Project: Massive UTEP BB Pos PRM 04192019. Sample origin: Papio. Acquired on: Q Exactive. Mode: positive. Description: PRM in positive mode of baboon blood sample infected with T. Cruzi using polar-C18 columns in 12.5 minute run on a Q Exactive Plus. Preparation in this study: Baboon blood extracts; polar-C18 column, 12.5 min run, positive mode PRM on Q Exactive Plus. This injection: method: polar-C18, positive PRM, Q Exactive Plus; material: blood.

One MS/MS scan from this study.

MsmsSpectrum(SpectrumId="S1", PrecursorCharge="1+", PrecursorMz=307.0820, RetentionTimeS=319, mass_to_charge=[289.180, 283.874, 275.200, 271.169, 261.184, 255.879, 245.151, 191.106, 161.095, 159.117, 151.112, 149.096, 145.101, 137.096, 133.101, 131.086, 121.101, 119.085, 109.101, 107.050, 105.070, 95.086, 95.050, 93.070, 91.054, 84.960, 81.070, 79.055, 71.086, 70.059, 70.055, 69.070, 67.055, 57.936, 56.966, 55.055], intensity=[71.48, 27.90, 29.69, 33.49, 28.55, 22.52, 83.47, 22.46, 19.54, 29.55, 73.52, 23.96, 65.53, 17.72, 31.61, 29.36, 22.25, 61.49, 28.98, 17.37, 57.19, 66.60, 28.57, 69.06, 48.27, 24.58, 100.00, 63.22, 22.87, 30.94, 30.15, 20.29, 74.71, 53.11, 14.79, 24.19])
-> Tentative composition C15H15O7+. The call may need more than this one scan. Confidence 0.57.
Peaks:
- 55.055: C4H7+
- 67.055: C5H7+
- 69.070: C5H9+
- 79.055: C6H7+
- 81.070: C6H9+
- 91.054: C7H7+
- 93.070: C7H9+
- 95.050: C6H7O+
- 95.086: C7H11+
- 105.070: C8H9+
- 107.050: C7H7O+
- 119.085: C9H11+ (C6H4O7 lost)
- 131.086: C10H11+ (C5H4O7 lost)
- 145.101: C11H13+ (C4H2O7 lost)
- 161.095: C11H13O+ (C4H2O6 lost)
- 191.106: C12H15O2+ (C3O5 lost)
